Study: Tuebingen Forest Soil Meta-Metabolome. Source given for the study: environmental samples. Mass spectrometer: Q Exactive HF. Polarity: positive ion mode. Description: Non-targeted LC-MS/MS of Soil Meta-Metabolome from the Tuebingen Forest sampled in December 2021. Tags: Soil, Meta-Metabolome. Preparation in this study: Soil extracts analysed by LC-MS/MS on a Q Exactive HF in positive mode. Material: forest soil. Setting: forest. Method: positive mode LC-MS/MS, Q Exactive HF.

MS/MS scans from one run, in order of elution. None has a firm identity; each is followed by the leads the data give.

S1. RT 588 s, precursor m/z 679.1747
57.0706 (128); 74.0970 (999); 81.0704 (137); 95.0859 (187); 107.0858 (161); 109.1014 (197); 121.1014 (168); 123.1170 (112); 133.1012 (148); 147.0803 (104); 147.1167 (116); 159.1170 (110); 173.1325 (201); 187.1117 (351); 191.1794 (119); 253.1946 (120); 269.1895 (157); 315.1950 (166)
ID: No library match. No confident formula. By mass alone: 123.1170 C9H15+, 109.1014 C8H13+, 107.0858 C8H11+, 95.0859 C7H11+, 81.0704 C6H9+.

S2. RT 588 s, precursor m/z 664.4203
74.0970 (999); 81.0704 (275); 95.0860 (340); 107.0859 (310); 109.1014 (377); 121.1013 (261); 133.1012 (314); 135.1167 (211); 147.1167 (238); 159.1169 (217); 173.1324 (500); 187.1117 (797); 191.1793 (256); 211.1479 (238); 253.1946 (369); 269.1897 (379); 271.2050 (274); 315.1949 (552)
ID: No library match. No confident formula. By mass alone: 109.1014 C8H13+, 107.0859 C8H11+, 95.0860 C7H11+, 81.0704 C6H9+.

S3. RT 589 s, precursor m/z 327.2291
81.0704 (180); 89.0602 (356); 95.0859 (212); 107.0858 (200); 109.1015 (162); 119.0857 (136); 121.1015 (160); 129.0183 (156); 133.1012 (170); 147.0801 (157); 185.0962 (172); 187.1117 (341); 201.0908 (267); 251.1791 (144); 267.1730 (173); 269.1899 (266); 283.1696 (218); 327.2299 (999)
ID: Ion formula probably C17H36KO3+. Another ion of the same compound would help confirm this.

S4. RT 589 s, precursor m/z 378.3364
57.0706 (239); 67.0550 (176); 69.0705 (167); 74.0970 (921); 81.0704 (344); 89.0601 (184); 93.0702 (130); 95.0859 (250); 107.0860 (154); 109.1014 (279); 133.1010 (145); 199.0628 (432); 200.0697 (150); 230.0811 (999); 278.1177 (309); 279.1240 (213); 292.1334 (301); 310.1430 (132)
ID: The ion is C24H44NO2+. A better scan would help confirm this. (p = 0.98).
Annotated peaks: m/z 57.0706 C4H9+ | m/z 67.0550 C5H7+ | m/z 69.0705 C5H9+ | m/z 81.0704 C6H9+ | m/z 93.0702 C7H9+ | m/z 95.0859 C7H11+ | m/z 107.0860 C8H11+ | m/z 109.1014 C8H13+

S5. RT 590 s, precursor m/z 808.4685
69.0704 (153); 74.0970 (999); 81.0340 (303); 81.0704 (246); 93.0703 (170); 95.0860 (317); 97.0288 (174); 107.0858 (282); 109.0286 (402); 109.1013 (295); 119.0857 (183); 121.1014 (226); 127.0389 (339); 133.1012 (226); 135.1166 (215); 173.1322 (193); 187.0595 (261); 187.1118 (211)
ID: Ion formula probably C39H70NO16+. (p = 0.77).
Annotated peaks: m/z 69.0704 C5H9+ | m/z 81.0340 C5H5O+ | m/z 81.0704 C6H9+ | m/z 93.0703 C7H9+ | m/z 95.0860 C7H11+ | m/z 97.0288 C5H5O2+ | m/z 107.0858 C8H11+ | m/z 109.0286 C6H5O2+ | m/z 109.1013 C8H13+ | m/z 119.0857 C9H11+ | m/z 127.0389 C6H7O3+ | m/z 187.0595 C8H11O5+ | m/z 187.1118 C13H15O+

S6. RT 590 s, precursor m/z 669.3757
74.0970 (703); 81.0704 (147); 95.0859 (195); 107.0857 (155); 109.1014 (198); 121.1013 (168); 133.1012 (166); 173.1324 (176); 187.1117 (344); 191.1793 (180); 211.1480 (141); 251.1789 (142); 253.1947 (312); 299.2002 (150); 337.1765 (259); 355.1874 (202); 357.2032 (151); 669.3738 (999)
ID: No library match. No confident formula. By mass alone: 109.1014 C8H13+, 107.0857 C8H11+, 95.0859 C7H11+.

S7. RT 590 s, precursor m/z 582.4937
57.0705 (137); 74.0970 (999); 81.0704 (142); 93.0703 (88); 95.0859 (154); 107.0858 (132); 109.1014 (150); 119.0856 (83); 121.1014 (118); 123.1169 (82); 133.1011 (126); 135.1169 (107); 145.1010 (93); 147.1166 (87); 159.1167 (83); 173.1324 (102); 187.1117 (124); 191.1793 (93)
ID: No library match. No confident formula. By mass alone: 123.1169 C9H15+, 119.0856 C9H11+, 109.1014 C8H13+, 107.0858 C8H11+, 95.0859 C7H11+, 93.0703 C7H9+.

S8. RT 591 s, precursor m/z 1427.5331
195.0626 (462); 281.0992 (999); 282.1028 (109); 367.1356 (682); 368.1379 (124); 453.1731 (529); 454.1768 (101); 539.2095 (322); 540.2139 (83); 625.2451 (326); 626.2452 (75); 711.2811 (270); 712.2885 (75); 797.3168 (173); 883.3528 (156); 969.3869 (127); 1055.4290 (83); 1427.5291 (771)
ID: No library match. No confident formula.

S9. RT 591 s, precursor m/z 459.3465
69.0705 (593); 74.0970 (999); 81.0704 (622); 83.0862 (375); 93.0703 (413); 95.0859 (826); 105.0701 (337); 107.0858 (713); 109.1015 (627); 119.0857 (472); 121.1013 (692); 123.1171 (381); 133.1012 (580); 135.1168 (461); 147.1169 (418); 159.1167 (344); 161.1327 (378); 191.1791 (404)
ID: C29H47O4+; most likely C29H46O4 as [M+H]+. No structure assigned. Likely class: Prenol lipids. (p = 0.79).
Annotated peaks: m/z 69.0705 C5H9+ | m/z 81.0704 C6H9+ | m/z 83.0862 C6H11+ | m/z 93.0703 C7H9+ | m/z 95.0859 C7H11+ | m/z 105.0701 C8H9+ | m/z 107.0858 C8H11+ | m/z 109.1015 C8H13+ | m/z 119.0857 C9H11+ | m/z 123.1171 C9H15+ | m/z 161.1327 C12H17+ | m/z 191.1791 C14H23+

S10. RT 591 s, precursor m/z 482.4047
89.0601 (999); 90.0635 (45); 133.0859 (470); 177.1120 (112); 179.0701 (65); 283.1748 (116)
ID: C25H56NO7+; most likely C25H52O7 as [M+NH4]+. No structure assigned. Likely class: Organooxygen compounds. (p = 0.89).
Annotated peaks: m/z 283.1748 C12H27O7+
Candidates for C25H52O7 [M+NH4]+, with the chance of each: 0.28 CCCCCCCCCCCCCOCCOCCOCCOCCOCCOCCO | 0.06 CCCCCCCCCCCC(C)OCCOCCOCCOCCOCCOCCO (in silico) | 0.66 none of these

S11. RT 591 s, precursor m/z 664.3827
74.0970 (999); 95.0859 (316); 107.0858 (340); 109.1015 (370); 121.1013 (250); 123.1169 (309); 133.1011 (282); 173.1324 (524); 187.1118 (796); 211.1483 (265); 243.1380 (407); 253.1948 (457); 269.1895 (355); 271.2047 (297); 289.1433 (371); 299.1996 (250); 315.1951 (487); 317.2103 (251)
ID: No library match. No confident formula. By mass alone: 123.1169 C9H15+, 109.1015 C8H13+, 107.0858 C8H11+, 95.0859 C7H11+.

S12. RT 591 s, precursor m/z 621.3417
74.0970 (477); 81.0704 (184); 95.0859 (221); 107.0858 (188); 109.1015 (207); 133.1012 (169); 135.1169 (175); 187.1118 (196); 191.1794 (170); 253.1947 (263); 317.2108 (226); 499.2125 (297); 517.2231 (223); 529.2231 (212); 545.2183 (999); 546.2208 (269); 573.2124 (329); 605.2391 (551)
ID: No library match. No confident formula. By mass alone: 109.1015 C8H13+, 107.0858 C8H11+, 95.0859 C7H11+.

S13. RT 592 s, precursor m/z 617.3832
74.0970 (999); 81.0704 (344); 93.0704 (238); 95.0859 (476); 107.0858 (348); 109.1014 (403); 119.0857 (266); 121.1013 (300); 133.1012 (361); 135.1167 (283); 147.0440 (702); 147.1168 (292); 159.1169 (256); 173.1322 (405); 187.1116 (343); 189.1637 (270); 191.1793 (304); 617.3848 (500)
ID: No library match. No confident formula. By mass alone: 119.0857 C9H11+, 109.1014 C8H13+, 107.0858 C8H11+, 95.0859 C7H11+, 93.0704 C7H9+.

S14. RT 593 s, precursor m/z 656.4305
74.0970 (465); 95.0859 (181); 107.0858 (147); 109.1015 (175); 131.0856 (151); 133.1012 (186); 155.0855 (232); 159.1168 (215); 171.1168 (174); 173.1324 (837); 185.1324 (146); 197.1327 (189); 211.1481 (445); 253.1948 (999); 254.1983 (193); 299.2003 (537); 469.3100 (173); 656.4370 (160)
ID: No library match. Candidate ion formulas, none certain: C42H58NO5+ 0.59. If C42H58NO5+: fragment formulas: 469.3100 C33H41O2+, 299.2003 C20H27O2+, 253.1948 C19H25+, 211.1481 C16H19+, 197.1327 C15H17+, 185.1324 C14H17+, 155.0855 C12H11+, 109.1015 C8H13+, 107.0858 C8H11+, 95.0859 C7H11+, 74.0970 C4H12N+.

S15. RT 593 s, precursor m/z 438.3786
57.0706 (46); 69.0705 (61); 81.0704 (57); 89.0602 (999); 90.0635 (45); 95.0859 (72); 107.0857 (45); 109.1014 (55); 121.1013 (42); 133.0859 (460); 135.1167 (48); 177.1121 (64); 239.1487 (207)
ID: C23H52NO6+; most likely C23H48O6 as [M+NH4]+. No structure assigned. (p = 0.89).
Annotated peaks: m/z 57.0706 C4H9+ | m/z 69.0705 C5H9+ | m/z 81.0704 C6H9+ | m/z 95.0859 C7H11+ | m/z 107.0857 C8H11+ | m/z 109.1014 C8H13+ | m/z 239.1487 C10H23O6+
Candidates for C23H48O6 [M+NH4]+, with the chance of each: 0.19 2-[2-[2-[2-(2-tridecoxyethoxy)ethoxy]ethoxy]ethoxy]ethanol, CCCCCCCCCCCCCOCCOCCOCCOCCOCCO | 0.13 CCCCCCCCCCCC(C)OCCOCCOCCOCCOCCO (in silico) | 0.68 none of these

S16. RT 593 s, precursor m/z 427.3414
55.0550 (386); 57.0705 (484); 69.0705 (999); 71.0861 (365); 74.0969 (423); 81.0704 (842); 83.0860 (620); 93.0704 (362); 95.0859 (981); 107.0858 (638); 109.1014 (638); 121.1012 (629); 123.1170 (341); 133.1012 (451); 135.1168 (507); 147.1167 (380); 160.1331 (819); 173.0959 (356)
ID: Ion formula probably C25H47O5+.
Annotated peaks: m/z 55.0550 C4H7+ | m/z 57.0705 C4H9+ | m/z 69.0705 C5H9+ | m/z 71.0861 C5H11+ | m/z 81.0704 C6H9+ | m/z 83.0860 C6H11+ | m/z 93.0704 C7H9+ | m/z 95.0859 C7H11+ | m/z 107.0858 C8H11+ | m/z 109.1014 C8H13+ | m/z 123.1170 C9H15+ | m/z 173.0959 C12H13O+

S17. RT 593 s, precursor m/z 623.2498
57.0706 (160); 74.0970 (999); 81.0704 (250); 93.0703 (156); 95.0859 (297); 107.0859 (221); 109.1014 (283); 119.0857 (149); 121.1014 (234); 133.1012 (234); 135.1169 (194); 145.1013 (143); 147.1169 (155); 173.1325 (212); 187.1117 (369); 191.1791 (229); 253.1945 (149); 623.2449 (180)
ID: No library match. No confident formula. By mass alone: 119.0857 C9H11+, 109.1014 C8H13+, 107.0859 C8H11+, 95.0859 C7H11+, 93.0703 C7H9+.

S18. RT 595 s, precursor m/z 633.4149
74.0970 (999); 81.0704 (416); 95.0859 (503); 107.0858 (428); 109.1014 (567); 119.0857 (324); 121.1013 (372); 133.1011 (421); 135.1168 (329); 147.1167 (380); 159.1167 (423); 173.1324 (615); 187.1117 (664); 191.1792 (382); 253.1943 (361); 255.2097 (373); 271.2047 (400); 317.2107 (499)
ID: Ion formula probably C40H57O6+. (p = 0.78).
Annotated peaks: m/z 81.0704 C6H9+ | m/z 95.0859 C7H11+ | m/z 107.0858 C8H11+ | m/z 109.1014 C8H13+ | m/z 119.0857 C9H11+ | m/z 187.1117 C13H15O+ | m/z 191.1792 C14H23+ | m/z 253.1943 C19H25+ | m/z 317.2107 C20H29O3+
Candidates for C20H28O3 [2M+H]+, with the chance of each: 0.30 CC(C)(O)c1ccc2c(c1)CCC1C(C)(C(=O)O)CCCC21C | 0.06 CC(C)c1ccc2c(c1)C(O)CC1C(C)(C(=O)O)CCCC21C | 0.64 none of these

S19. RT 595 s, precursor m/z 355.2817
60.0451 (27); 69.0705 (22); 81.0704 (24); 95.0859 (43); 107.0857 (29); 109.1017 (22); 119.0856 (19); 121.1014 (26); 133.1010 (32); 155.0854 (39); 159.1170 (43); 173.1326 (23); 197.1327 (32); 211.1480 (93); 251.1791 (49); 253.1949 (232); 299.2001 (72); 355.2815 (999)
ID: Ion formula probably C19H40NaO4+. Another ion of the same compound would help confirm this.

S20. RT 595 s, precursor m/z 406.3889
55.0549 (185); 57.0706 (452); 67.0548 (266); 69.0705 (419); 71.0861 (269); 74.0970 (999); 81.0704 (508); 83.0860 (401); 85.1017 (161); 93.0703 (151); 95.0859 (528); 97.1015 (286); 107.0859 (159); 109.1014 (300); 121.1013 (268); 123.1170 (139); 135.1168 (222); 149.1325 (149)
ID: Ion formula probably C23H52NO4+. A better scan would help confirm this. (p = 0.76).
Annotated peaks: m/z 55.0549 C4H7+ | m/z 57.0706 C4H9+ | m/z 67.0548 C5H7+ | m/z 69.0705 C5H9+ | m/z 71.0861 C5H11+ | m/z 81.0704 C6H9+ | m/z 83.0860 C6H11+ | m/z 85.1017 C6H13+ | m/z 93.0703 C7H9+ | m/z 95.0859 C7H11+ | m/z 97.1015 C7H13+ | m/z 107.0859 C8H11+ | m/z 109.1014 C8H13+ | m/z 123.1170 C9H15+ | m/z 149.1325 C11H17+

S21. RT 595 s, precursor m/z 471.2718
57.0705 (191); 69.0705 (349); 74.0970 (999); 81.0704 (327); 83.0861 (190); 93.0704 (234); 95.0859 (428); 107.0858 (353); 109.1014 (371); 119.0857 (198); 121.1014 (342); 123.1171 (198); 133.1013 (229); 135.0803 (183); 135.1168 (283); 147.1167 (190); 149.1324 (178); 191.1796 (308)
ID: C26H40NaO6+; most likely C26H40O6 as [M+Na]+. No structure assigned. (p = 0.72).
Annotated peaks: m/z 57.0705 C4H9+ | m/z 69.0705 C5H9+ | m/z 81.0704 C6H9+ | m/z 83.0861 C6H11+ | m/z 93.0704 C7H9+ | m/z 95.0859 C7H11+ | m/z 107.0858 C8H11+ | m/z 109.1014 C8H13+ | m/z 119.0857 C9H11+ | m/z 123.1171 C9H15+ | m/z 135.0803 C9H11O+ | m/z 149.1324 C11H17+ | m/z 191.1796 C14H23+

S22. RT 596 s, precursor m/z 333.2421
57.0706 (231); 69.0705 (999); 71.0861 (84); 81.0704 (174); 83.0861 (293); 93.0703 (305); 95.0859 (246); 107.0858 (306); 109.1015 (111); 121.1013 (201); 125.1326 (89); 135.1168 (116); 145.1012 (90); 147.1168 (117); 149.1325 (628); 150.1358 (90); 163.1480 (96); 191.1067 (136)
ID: C21H33O3+; most likely C21H32O3 as [M+H]+. No structure assigned. Likely class: Prenol lipids. (p = 0.81).
Annotated peaks: m/z 57.0706 C4H9+ | m/z 69.0705 C5H9+ | m/z 71.0861 C5H11+ | m/z 81.0704 C6H9+ | m/z 83.0861 C6H11+ | m/z 93.0703 C7H9+ | m/z 95.0859 C7H11+ | m/z 107.0858 C8H11+ | m/z 109.1015 C8H13+ | m/z 125.1326 C9H17+ | m/z 149.1325 C11H17+ | m/z 163.1480 C12H19+ | m/z 191.1067 C12H15O2+
Candidates for C21H32O3 [M+H]+, with the chance of each: 0.33 Demethylincisterol A3, CC(C)C(C)C=CC(C)C1CCC2C3=CC(=O)OC3(O)CCC21C | 0.12 Camphosterol A, CC(C=CC(C)C1CCC2C3=CC(=O)OC3CCC21C)C(C)CO | 0.05 Fusariumin C, CCC(C)C(C)C=CC(C)C1CCC2=C(C(=O)O)C(=O)CCC21C | 0.05 Fusosteride A, CC(C)C(C)C=CC(C)C1CCC2=C(CC(=O)O)C(=O)CCC21C | 0.45 none of these

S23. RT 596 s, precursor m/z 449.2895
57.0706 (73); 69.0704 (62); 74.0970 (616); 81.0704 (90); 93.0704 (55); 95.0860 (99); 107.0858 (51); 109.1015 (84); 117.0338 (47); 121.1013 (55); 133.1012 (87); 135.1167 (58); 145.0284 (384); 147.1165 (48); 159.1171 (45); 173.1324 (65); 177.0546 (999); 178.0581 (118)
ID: Tentatively 16-feruloyloxypalmitic acid, COc1cc(C=CC(=O)OCCCCCCCCCCCCCCCC(=O)O)ccc1O or a related isomer (C26H40O6, [M+H]+). (p = 0.51).
Annotated peaks: m/z 57.0706 C4H9+ | m/z 69.0704 C5H9+ | m/z 81.0704 C6H9+ | m/z 93.0704 C7H9+ | m/z 95.0860 C7H11+ | m/z 107.0858 C8H11+ | m/z 109.1015 C8H13+ | m/z 117.0338 C8H5O+ | m/z 145.0284 C9H5O2+ | m/z 177.0546 C10H9O3+
Candidates for C26H40O6 [M+H]+, with the chance of each: 0.35 16-feruloyloxypalmitic acid, COc1cc(C=CC(=O)OCCCCCCCCCCCCCCCC(=O)O)ccc1O | 0.03 CCCCCCCCCCCCCCC(OC(=O)C=Cc1ccc(O)c(OC)c1)C(=O)O | 0.62 none of these

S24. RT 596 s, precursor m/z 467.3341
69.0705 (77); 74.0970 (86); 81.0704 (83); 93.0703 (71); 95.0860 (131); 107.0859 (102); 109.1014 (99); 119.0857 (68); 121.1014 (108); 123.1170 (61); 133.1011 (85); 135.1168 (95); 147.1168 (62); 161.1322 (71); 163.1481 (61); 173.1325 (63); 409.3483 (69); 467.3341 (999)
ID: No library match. No confident formula. By mass alone: 163.1481 C12H19+, 161.1322 C12H17+, 123.1170 C9H15+, 119.0857 C9H11+, 109.1014 C8H13+, 107.0859 C8H11+, 95.0860 C7H11+, 93.0703 C7H9+, 81.0704 C6H9+.

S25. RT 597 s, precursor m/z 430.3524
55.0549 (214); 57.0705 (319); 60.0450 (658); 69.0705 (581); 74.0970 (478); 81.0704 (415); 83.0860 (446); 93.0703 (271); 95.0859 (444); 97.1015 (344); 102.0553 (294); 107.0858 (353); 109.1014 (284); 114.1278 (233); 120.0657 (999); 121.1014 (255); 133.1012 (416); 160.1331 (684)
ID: Ion formula probably C24H48NO5+. (p = 0.61).
Annotated peaks: m/z 55.0549 C4H7+ | m/z 57.0705 C4H9+ | m/z 60.0450 C2H6NO+ | m/z 69.0705 C5H9+ | m/z 74.0970 C4H12N+ | m/z 81.0704 C6H9+ | m/z 83.0860 C6H11+ | m/z 93.0703 C7H9+ | m/z 95.0859 C7H11+ | m/z 97.1015 C7H13+ | m/z 102.0553 C4H8NO2+ | m/z 107.0858 C8H11+ | m/z 109.1014 C8H13+ | m/z 114.1278 C7H16N+ | m/z 120.0657 C4H10NO3+ | m/z 160.1331 C8H18NO2+
